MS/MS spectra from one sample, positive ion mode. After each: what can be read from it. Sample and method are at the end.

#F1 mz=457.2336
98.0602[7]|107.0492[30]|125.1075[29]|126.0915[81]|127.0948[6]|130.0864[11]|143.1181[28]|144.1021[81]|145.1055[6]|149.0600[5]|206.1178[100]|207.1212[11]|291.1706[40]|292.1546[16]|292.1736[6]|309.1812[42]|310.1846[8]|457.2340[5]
Best ion formula, uncertain: C25H33N2O6+. Confidence 0.50. Retention time: 177 s.
Peaks:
  98.0602 C5H8NO+
  107.0492 C7H7O+
  125.1075 C7H13N2+
  126.0915 C7H12NO+
  130.0864 C6H12NO2+
  143.1181 C7H15N2O+
  144.1021 C7H14NO2+
  149.0600 C9H9O2+
  206.1178 C12H16NO2+
  291.1706 C16H23N2O3+ loss of C9H10O3
  292.1546 C16H22NO4+ loss of C9H11NO2
  309.1812 C16H25N2O4+ loss of C9H8O2
  457.2340 precursor
Chance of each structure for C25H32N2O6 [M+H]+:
  0.12 O=C(O)CCCN(CCCNC(=O)CCc1ccc(O)cc1)C(=O)CCc1ccc(O)cc1 (in silico)
  0.88 something else

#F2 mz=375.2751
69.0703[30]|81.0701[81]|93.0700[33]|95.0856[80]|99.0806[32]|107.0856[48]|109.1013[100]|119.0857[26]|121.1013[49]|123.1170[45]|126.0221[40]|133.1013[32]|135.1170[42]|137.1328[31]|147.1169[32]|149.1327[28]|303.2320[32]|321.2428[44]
Losses from the precursor: 3 H2O to 321.2428. Fragments with one fitting formula: 149.1327 C11H17+, 147.1169 C11H15+, 137.1328 C10H17+, 135.1170 C10H15+, 133.1013 C10H13+, 123.1170 C9H15+, 121.1013 C9H13+, 119.0857 C9H11+, 109.1013 C8H13+, 107.0856 C8H11+, 99.0806 C6H11O+, 95.0856 C7H11+, 93.0700 C7H9+, 81.0701 C6H9+, 69.0703 C5H9+. Retention time: 184 s.

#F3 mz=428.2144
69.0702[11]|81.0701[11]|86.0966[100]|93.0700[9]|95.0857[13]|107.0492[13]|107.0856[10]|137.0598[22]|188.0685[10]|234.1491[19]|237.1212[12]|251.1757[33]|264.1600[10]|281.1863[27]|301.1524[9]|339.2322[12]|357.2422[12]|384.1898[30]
Best ion formula, uncertain: C21H31N3NaO5+. Another ion of the same compound would help confirm this. Confidence 0.68. Retention time: 183 s.
Peaks:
  69.0702 C5H9+
  81.0701 C6H9+
  86.0966 C5H12N+
  93.0700 C7H9+
  95.0857 C7H11+
  107.0492 C7H7O+
  107.0856 C8H11+
  137.0598 C8H9O2+
  188.0685 C9H11NNaO2+
  234.1491 C14H20NO2+ loss of C7H11N2NaO3
  237.1212 C10H18N2NaO3+ loss of C11H13NO2
  251.1757 C14H23N2O2+ loss of C7H8NNaO3
  264.1600 C15H22NO3+ loss of C6H9N2NaO2
  281.1863 C15H25N2O3+ loss of C6H6NNaO2
  301.1524 C15H22N2NaO3+ loss of C6H9NO2
  384.1898 C19H27N3NaO4+ loss of C2H4O

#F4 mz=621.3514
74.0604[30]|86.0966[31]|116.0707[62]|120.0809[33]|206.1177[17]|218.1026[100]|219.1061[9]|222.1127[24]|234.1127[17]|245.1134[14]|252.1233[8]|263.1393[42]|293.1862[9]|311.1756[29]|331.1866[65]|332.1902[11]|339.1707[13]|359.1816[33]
Candidate ion formulas, none certain: C34H50N2NaO7+, score 0.10. Fragments with one fitting formula: 120.0809 C8H10N+, 116.0707 C5H10NO2+, 86.0966 C5H12N+, 74.0604 C3H8NO+. Retention time: 181 s.

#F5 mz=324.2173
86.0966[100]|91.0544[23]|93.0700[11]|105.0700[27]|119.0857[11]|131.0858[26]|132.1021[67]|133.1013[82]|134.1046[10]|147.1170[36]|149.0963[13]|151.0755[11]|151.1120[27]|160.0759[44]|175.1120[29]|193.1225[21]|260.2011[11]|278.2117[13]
Likely JA-L-Ile, CCC=CCC1C(=O)CCC1CC(=O)NC(C(=O)O)C(C)CC or a close isomer (C18H29NO4, [M+H]+). Likely class: Carboxylic acids and derivatives. Confidence 0.86. Retention time: 176 s.
Peaks:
  86.0966 C5H12N+
  91.0544 C7H7+
  93.0700 C7H9+
  105.0700 C8H9+
  119.0857 C9H11+
  131.0858 C10H11+ loss of C8H19NO4
  132.1021 C6H14NO2+ loss of C12H16O2
  133.1013 C10H13+ loss of C8H17NO4
  147.1170 C11H15+ loss of C7H15NO4
  149.0963 C10H13O+ loss of C8H17NO3
  151.0755 C9H11O2+ loss of C9H19NO2
  151.1120 C10H15O+ loss of C8H15NO3
  160.0759 C10H10NO+ loss of C8H20O3
  175.1120 C12H15O+ loss of C6H15NO3
  193.1225 C12H17O2+ loss of C6H13NO2
  260.2011 C17H26NO+ loss of CH2O2 + H2O
  278.2117 C17H28NO2+ loss of CH2O2
Chance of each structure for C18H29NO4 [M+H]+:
  0.44 JA-L-Ile, CCC=CCC1C(=O)CCC1CC(=O)NC(C(=O)O)C(C)CC
  0.19 CCC=CCC1C(=O)CCC1CC(=O)NC(CC(C)C)C(=O)O
  0.37 something else

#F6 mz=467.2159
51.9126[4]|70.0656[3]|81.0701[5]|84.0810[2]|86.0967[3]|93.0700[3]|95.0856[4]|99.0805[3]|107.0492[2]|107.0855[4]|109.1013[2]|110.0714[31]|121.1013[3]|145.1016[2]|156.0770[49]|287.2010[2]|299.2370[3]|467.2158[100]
Ion formula C24H32N2NaO6+; adduct and structure open. Another ion of the same compound would help confirm this. Retention time: 178 s.

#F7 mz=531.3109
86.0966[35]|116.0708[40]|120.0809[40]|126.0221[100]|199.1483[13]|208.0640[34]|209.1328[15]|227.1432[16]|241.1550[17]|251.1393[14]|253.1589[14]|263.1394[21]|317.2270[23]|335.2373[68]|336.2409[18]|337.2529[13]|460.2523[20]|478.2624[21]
Ion C26H47N2O7S+, likely [M+NH4]+ of C26H43NO7S; structure open. This scan alone may not settle the call. Confidence 0.88. Retention time: 185 s.
Peaks:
  86.0966 C5H12N+
  116.0708 C5H10NO2+
  120.0809 C8H10N+
  126.0221 C2H8NO3S+
  199.1483 C15H19+
  208.0640 C7H14NO4S+
  227.1432 C16H19O+
  241.1550 C12H21N2O3+
  251.1393 C13H19N2O3+
  263.1394 C14H19N2O3+
  460.2523 C26H38NO4S+ loss of H9NO3
  478.2624 C26H40NO5S+ loss of 2 H2O + NH3

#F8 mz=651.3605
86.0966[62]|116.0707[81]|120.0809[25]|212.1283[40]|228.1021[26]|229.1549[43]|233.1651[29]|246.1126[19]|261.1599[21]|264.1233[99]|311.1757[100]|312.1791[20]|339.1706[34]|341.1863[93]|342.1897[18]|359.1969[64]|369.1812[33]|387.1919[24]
Best ion formula, uncertain: C32H51N4O10+. Confidence 0.64. Retention time: 177 s.
Peaks:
  86.0966 C5H12N+
  116.0707 C5H10NO2+
  120.0809 C8H10N+
  212.1283 C11H18NO3+
  228.1021 C14H14NO2+
  229.1549 C11H21N2O3+
  233.1651 C14H21N2O+
  246.1126 C14H16NO3+
  261.1599 C15H21N2O2+
  264.1233 C14H18NO4+
  311.1757 C19H23N2O2+
  339.1706 C20H23N2O3+
  341.1863 C20H25N2O3+
  359.1969 C20H27N2O4+
  369.1812 C21H25N2O4+
  387.1919 C21H27N2O5+

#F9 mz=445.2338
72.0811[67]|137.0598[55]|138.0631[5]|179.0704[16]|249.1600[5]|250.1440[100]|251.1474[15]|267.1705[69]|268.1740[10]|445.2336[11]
[M+H]+ of C24H32N2O6; best candidate, uncertain: JBIR-94, COc1cc(CCC(=O)NCCCCNC(=O)CCc2ccc(O)c(OC)c2)ccc1O. Likely class: Phenols. Confidence 0.70. Retention time: 175 s.
Peaks:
  72.0811 C4H10N+
  137.0598 C8H9O2+
  179.0704 C10H11O3+
  249.1600 C14H21N2O2+ loss of C10H12O4
  250.1440 C14H20NO3+ loss of C10H13NO3
  267.1705 C14H23N2O3+ loss of C10H10O3
  445.2336 precursor
Chance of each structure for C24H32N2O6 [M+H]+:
  0.70 JBIR-94, COc1cc(CCC(=O)NCCCCNC(=O)CCc2ccc(O)c(OC)c2)ccc1O
  0.30 something else

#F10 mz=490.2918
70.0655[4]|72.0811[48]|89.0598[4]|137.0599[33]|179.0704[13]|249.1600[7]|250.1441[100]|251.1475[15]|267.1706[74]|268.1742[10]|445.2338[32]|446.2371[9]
Best ion formula, uncertain: C26H40N3O6+. Confidence 0.55. Retention time: 178 s.
Peaks:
  70.0655 C4H8N+
  72.0811 C4H10N+
  137.0599 C8H9O2+
  179.0704 C10H11O3+
  249.1600 C14H21N2O2+
  250.1441 C14H20NO3+
  267.1706 C14H23N2O3+
  445.2338 C24H33N2O6+ loss of C2H7N

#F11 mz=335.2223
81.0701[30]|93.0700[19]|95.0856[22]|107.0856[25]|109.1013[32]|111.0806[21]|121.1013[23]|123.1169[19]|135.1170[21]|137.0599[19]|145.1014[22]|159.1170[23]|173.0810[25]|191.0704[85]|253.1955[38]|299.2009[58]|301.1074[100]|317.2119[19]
Ion formula C20H31O4+; adduct and structure open. Confidence 1.00. Retention time: 180 s.
Peaks:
  81.0701 C6H9+
  93.0700 C7H9+
  95.0856 C7H11+
  107.0856 C8H11+
  109.1013 C8H13+
  111.0806 C7H11O+
  121.1013 C9H13+
  123.1169 C9H15+
  135.1170 C10H15+
  137.0599 C8H9O2+ loss of C12H22O2
  145.1014 C11H13+ loss of C9H18O4
  159.1170 C12H15+ loss of C8H16O4
  173.0810 C8H13O4+ loss of C12H18
  191.0704 C11H11O3+ loss of C9H20O
  253.1955 C19H25+ loss of CH6O4
  299.2009 C20H27O2+ loss of 2 H2O
  317.2119 C20H29O3+ loss of H2O

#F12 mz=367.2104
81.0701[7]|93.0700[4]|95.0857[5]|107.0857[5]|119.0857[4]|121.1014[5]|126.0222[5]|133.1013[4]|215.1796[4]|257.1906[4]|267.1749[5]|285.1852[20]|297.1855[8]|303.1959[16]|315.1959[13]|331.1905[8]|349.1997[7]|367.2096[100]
Losses from the precursor: H2O to 349.1997, 2 H2O to 331.1905. Fragments with one fitting formula: 133.1013 C10H13+, 121.1014 C9H13+, 119.0857 C9H11+, 107.0857 C8H11+, 95.0857 C7H11+, 93.0700 C7H9+, 81.0701 C6H9+. Retention time: 182 s.

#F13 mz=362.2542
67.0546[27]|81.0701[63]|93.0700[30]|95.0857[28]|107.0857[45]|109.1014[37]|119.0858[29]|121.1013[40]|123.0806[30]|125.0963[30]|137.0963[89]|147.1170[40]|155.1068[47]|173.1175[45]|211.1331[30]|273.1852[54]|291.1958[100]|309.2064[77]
[M+NH4]+ of C18H32O6; a weak lead is delta14-9-PhytoF, CCC(O)C=CC(O)C1CC(O)C(CCCCCCCC(=O)O)O1 or something close to it. Confidence 0.59. Retention time: 178 s.
Peaks:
  67.0546 C5H7+
  81.0701 C6H9+
  93.0700 C7H9+
  95.0857 C7H11+
  107.0857 C8H11+
  109.1014 C8H13+
  119.0858 C9H11+
  121.1013 C9H13+
  123.0806 C8H11O+
  125.0963 C8H13O+
  137.0963 C9H13O+
  147.1170 C11H15+
  155.1068 C9H15O2+
  173.1175 C9H17O3+ loss of C9H19NO3
  273.1852 C18H25O2+ loss of H11NO4
  291.1958 C18H27O3+ loss of H9NO3
  309.2064 C18H29O4+ loss of 2 H2O + NH3
Chance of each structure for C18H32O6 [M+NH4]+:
  0.13 delta14-10-PhytoF, CCC(O)C=CC1OC(C(O)CCCCCCCC(=O)O)CC1O
  0.09 delta14-9-PhytoF, CCC(O)C=CC(O)C1CC(O)C(CCCCCCCC(=O)O)O1
  0.04 delta10-13-PhytoF, CCC1OC(C(O)C=CC(O)CCCCCCCC(=O)O)CC1O
  0.04 FA 18:2+4O, CCC(O)C1CC(O)C(C=CC(O)CCCCCCCC(=O)O)O1
  0.70 something else

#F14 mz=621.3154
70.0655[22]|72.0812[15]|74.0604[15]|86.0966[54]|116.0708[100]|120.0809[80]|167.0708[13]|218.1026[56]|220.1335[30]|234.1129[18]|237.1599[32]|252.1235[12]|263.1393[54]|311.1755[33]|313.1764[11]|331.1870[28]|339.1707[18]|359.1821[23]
Ion C30H45N4O10+, likely [M+H]+ of C30H44N4O10; structure open. Confidence 0.75. Retention time: 184 s.
Peaks:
  70.0655 C4H8N+
  72.0812 C4H10N+
  74.0604 C3H8NO+
  86.0966 C5H12N+
  116.0708 C5H10NO2+
  120.0809 C8H10N+
  167.0708 C9H11O3+
  218.1026 C9H16NO5+
  220.1335 C13H18NO2+
  234.1129 C13H16NO3+
  237.1599 C13H21N2O2+
  252.1235 C13H18NO4+
  263.1393 C14H19N2O3+
  311.1755 C19H23N2O2+
  313.1764 C15H25N2O5+
  331.1870 C15H27N2O6+
  339.1707 C20H23N2O3+
  359.1821 C16H27N2O7+

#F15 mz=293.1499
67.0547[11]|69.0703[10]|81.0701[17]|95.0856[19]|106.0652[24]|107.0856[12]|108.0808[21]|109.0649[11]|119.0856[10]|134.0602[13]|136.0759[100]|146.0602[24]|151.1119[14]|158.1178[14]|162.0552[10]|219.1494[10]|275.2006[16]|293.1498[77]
Best ion formula, uncertain: C15H21N2O4+. Another ion of the same compound would help confirm this. Confidence 0.76. Retention time: 188 s.
Peaks:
  67.0547 C5H7+
  69.0703 C5H9+
  81.0701 C6H9+
  95.0856 C7H11+ loss of C8H10N2O4
  106.0652 C7H8N+ loss of C8H13NO4
  107.0856 C8H11+ loss of C7H10N2O4
  108.0808 C7H10N+ loss of C8H11NO4
  109.0649 C7H9O+ loss of C8H12N2O3
  119.0856 C9H11+ loss of C6H10N2O4
  134.0602 C8H8NO+ loss of C7H13NO3
  136.0759 C8H10NO+ loss of C7H11NO3
  146.0602 C9H8NO+ loss of C6H13NO3
  151.1119 C10H15O+ loss of C5H6N2O3
  158.1178 C8H16NO2+ loss of C7H5NO2
  162.0552 C9H8NO2+ loss of C6H13NO2
  219.1494 C13H19N2O+ loss of C2H2O3
  293.1498 precursor

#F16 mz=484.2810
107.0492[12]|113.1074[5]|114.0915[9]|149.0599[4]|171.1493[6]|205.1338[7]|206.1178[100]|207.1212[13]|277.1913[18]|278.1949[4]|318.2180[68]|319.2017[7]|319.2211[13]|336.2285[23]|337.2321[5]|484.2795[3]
[M+H]+ of C27H37N3O5; best candidate, uncertain: CC(=O)NCCCCN(CCCNC(=O)CCc1ccc(O)cc1)C(=O)CCc1ccc(O)cc1. Likely class: Phenols. Confidence 0.66. Retention time: 176 s.
Peaks:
  107.0492 C7H7O+
  113.1074 C6H13N2+
  114.0915 C6H12NO+
  149.0599 C9H9O2+
  171.1493 C9H19N2O+
  205.1338 C12H17N2O+
  206.1178 C12H16NO2+
  277.1913 C16H25N2O2+
  318.2180 C18H28N3O2+ loss of C9H10O3
  319.2017 C18H27N2O3+ loss of C9H11NO2
  336.2285 C18H30N3O3+ loss of C9H8O2
  484.2795 precursor
Chance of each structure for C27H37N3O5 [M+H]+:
  0.66 CC(=O)NCCCCN(CCCNC(=O)CCc1ccc(O)cc1)C(=O)CCc1ccc(O)cc1
  0.34 something else

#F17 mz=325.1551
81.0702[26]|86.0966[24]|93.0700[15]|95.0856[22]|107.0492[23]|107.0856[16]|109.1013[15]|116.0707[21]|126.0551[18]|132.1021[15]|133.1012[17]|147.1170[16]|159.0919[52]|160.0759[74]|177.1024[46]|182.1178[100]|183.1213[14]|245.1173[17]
[M+H]+ of C19H20N2O3; best candidate, uncertain: O=C(CCc1ccc(O)cc1)NCCc1c[nH]c2ccc(O)cc12. Likely class: Indoles and derivatives. Confidence 0.54. Retention time: 182 s.
Peaks:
  81.0702 C6H9+
  86.0966 C5H12N+
  93.0700 C7H9+
  95.0856 C7H11+
  107.0492 C7H7O+
  107.0856 C8H11+
  109.1013 C8H13+
  116.0707 C5H10NO2+
  126.0551 C6H8NO2+ loss of C13H13NO
  132.1021 C6H14NO2+ loss of C13H7NO
  133.1012 C10H13+ loss of C9H8N2O3
  147.1170 C11H15+ loss of C8H6N2O3
  159.0919 C10H11N2+ loss of C9H10O3
  160.0759 C10H10NO+ loss of C9H11NO2
  177.1024 C10H13N2O+ loss of C9H8O2
  182.1178 C10H16NO2+ loss of C9H5NO
  245.1173 C15H17O3+ loss of C4H4N2
Chance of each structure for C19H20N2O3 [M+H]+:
  0.54 O=C(CCc1ccc(O)cc1)NCCc1c[nH]c2ccc(O)cc12
  0.46 something else

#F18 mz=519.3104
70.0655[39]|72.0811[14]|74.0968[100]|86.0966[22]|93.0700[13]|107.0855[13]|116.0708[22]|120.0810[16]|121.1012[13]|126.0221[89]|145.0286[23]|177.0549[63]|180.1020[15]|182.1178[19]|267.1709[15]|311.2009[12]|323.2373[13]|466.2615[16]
Ion C25H47N2O7S+, likely [M+NH4]+ of C25H43NO7S; structure open. Confidence 0.79. Retention time: 176 s.
Peaks:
  70.0655 C4H8N+
  72.0811 C4H10N+
  74.0968 C4H12N+
  86.0966 C5H12N+
  93.0700 C7H9+
  107.0855 C8H11+
  116.0708 C5H10NO2+
  120.0810 C8H10N+
  121.1012 C9H13+
  126.0221 C2H8NO3S+
  145.0286 C9H5O2+
  177.0549 C10H9O3+
  180.1020 C10H14NO2+
  182.1178 C10H16NO2+
  267.1709 C14H23N2O3+
  311.2009 C13H31N2O4S+
  466.2615 C25H40NO5S+ loss of 2 H2O + NH3
Chance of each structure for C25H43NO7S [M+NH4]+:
  0.12 CC(CC(=O)NCCS(=O)(=O)O)C1CCC2C3C(O)C(O)C4CC(O)CCC4(C)C3CCC12C (in silico)
  0.05 CC(CC(=O)NCCS(=O)(=O)O)C1CCC2C3C(O)CC4CC(O)CCC4(C)C3CC(O)C12C
  0.83 something else

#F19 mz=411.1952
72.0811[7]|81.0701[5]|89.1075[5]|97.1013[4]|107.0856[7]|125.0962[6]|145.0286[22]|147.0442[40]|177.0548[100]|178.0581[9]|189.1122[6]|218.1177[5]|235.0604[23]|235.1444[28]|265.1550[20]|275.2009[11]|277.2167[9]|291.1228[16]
Candidate ion formulas, none certain: C20H31N2O5S+, score 0.67. Top candidate: [M+H]+ of C20H30N2O5S. Under C20H31N2O5S+: fragment formulas: 291.1228 C16H19O5+, 277.2167 C18H29O2+, 275.2009 C18H27O2+, 265.1550 C14H21N2O3+, 235.1444 C13H19N2O2+, 235.0604 C12H11O5+, 218.1177 C13H16NO2+, 189.1122 C9H17O4+, 177.0548 C10H9O3+, 147.0442 C9H7O2+, 145.0286 C9H5O2+, 125.0962 C8H13O+, 107.0856 C8H11+, 97.1013 C7H13+, 89.1075 C4H13N2+, 81.0701 C6H9+, 72.0811 C4H10N+. Retention time: 187 s.

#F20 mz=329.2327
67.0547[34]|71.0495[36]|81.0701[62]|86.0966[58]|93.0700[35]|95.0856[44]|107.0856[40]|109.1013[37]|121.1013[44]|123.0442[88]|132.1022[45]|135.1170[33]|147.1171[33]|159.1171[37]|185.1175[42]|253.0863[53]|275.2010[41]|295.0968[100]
Losses from the precursor: 3 H2O to 275.2010. Fragments with one fitting formula: 135.1170 C10H15+, 123.0442 C7H7O2+, 121.1013 C9H13+, 109.1013 C8H13+, 107.0856 C8H11+, 95.0856 C7H11+, 93.0700 C7H9+, 86.0966 C5H12N+, 81.0701 C6H9+, 71.0495 C4H7O+, 67.0547 C5H7+. Retention time: 179 s.

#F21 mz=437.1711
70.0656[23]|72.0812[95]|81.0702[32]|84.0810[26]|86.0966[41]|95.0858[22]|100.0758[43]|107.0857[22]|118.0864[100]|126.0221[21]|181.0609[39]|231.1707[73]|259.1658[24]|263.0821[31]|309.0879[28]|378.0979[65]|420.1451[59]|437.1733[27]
Candidate ion formulas, none certain: C24H25N2O6+, score 0.80; C16H29N4O8S+, score 0.17. Under C24H25N2O6+: fragments: 420.1451 C24H22NO6+, 378.0979 C21H16NO6+, 309.0879 C17H13N2O4+, 263.0821 C16H11N2O2+, 181.0609 C8H9N2O3+, 118.0864 C5H12NO2+, 107.0857 C8H11+, 100.0758 C5H10NO+, 95.0858 C7H11+, 86.0966 C5H12N+, 84.0810 C5H10N+, 81.0702 C6H9+, 72.0812 C4H10N+, 70.0656 C4H8N+. Losses from the precursor: NH3 to 420.1451, C3H9N to 378.0979. Retention time: 179 s.

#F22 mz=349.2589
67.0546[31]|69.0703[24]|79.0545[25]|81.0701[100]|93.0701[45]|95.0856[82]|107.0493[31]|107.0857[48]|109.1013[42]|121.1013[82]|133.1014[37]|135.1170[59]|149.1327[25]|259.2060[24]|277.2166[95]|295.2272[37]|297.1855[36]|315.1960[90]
Losses from the precursor: 3 H2O to 295.2272. Fragments with one fitting formula: 149.1327 C11H17+, 135.1170 C10H15+, 133.1014 C10H13+, 121.1013 C9H13+, 109.1013 C8H13+, 107.0857 C8H11+, 107.0493 C7H7O+, 95.0856 C7H11+, 93.0701 C7H9+, 81.0701 C6H9+, 79.0545 C6H7+, 69.0703 C5H9+, 67.0546 C5H7+. Retention time: 186 s.

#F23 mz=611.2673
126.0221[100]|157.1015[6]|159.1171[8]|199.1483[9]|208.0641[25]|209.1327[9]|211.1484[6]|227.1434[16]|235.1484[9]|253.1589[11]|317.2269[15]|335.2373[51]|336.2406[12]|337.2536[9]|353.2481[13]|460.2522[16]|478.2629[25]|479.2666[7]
Ion C26H47N2O10S2+, likely [M+NH4]+ of C26H43NO10S2; structure open. Confidence 0.82. Retention time: 183 s.
Peaks:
  126.0221 C2H8NO3S+
  157.1015 C12H13+
  159.1171 C12H15+
  199.1483 C15H19+
  208.0641 C7H14NO4S+
  211.1484 C16H19+
  227.1434 C16H19O+
  337.2536 C24H33O+

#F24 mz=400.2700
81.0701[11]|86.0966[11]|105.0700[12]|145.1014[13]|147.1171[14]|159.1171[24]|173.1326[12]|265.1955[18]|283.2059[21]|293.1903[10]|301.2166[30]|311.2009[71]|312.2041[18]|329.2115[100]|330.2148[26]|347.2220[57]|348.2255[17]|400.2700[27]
Ion C21H38NO6+, likely [M+NH4]+ of C21H34O6; structure open. Likely class: Steroids and steroid derivatives. Confidence 0.86. Retention time: 180 s.
Peaks:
  81.0701 C6H9+
  105.0700 C8H9+
  145.1014 C11H13+
  147.1171 C11H15+
  159.1171 C12H15+
  173.1326 C13H17+
  265.1955 C20H25+ loss of CH13NO6
  283.2059 C20H27O+ loss of CH11NO5
  301.2166 C20H29O2+ loss of CH9NO4
  311.2009 C21H27O2+ loss of H11NO4
  329.2115 C21H29O3+ loss of H9NO3
  347.2220 C21H31O4+ loss of 2 H2O + NH3
  400.2700 precursor

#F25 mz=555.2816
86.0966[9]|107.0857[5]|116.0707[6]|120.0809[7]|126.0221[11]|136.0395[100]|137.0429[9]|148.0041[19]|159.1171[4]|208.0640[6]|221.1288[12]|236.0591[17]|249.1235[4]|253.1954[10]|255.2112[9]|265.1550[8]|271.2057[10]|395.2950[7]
Fragments with one fitting formula: 120.0809 C8H10N+, 116.0707 C5H10NO2+, 86.0966 C5H12N+. Retention time: 177 s.

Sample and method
Organism: Mus musculus
Acquired on: Q Exactive
Preparation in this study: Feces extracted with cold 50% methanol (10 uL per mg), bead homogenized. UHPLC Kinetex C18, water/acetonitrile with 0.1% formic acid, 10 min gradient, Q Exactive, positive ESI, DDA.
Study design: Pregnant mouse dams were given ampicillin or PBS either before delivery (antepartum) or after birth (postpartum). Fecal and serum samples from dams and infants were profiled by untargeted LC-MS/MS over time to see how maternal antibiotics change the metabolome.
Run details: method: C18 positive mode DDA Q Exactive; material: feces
Title: Maternal Infant Mouse Antibiotics
